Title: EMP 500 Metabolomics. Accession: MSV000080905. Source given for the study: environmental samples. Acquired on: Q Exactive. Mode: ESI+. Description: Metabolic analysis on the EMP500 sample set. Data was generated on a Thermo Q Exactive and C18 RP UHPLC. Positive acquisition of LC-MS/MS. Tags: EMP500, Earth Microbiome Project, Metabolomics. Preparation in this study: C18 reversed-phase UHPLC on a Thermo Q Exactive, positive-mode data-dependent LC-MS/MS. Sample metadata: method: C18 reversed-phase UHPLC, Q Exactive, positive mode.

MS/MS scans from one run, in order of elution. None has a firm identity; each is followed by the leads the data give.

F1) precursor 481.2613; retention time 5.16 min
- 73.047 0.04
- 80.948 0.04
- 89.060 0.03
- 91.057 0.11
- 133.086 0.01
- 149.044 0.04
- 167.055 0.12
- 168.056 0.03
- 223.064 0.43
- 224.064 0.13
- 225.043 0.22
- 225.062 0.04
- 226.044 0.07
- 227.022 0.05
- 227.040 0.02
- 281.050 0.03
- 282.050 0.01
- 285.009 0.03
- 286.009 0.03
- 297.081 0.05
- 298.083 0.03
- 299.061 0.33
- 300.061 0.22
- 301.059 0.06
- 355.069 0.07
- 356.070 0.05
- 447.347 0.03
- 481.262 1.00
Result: Composition C20H42NaO11+; not identified further. This ion alone may not settle the call.

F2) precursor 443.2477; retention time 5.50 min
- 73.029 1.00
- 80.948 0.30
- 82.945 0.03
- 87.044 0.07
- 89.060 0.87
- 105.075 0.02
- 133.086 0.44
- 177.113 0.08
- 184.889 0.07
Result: Likely formula C19H38O11 ([M+H]+, ion C19H39O11+).
Fragment ions: m/z 177.113 C8H17O4+ | m/z 89.060 C4H9O2+ | m/z 87.044 C4H7O2+ | m/z 73.029 C3H5O2+
Ranked candidates for C19H38O11 [M+H]+: O=COCCOCCOCCOCCOCCOCCOCCOCCOCCO (in silico): 17% | O=C(O)CCOCCOCCOCCOCCOCCOCCOCCOCCO: 5% | not listed: 78%

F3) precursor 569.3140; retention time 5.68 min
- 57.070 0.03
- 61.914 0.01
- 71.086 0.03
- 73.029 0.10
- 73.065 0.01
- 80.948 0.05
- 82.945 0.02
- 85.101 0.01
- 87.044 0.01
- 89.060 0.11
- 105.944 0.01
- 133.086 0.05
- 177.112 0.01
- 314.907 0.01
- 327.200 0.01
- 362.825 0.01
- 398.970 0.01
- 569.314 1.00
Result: [M+Na]+ of C24H50O13; best candidate, uncertain: dodecaethylene glycol, OCCOCCOCCOCCOCCOCCOCCOCCOCCOCCOCCOCCO. This ion alone may not settle the call.
Fragment ions: m/z 569.314 precursor | m/z 327.200 C14H31O8+ | m/z 177.112 C8H17O4+ | m/z 89.060 C4H9O2+ | m/z 87.044 C4H7O2+ | m/z 85.101 C6H13+ | m/z 73.065 C4H9O+ | m/z 73.029 C3H5O2+ | m/z 71.086 C5H11+ | m/z 57.070 C4H9+
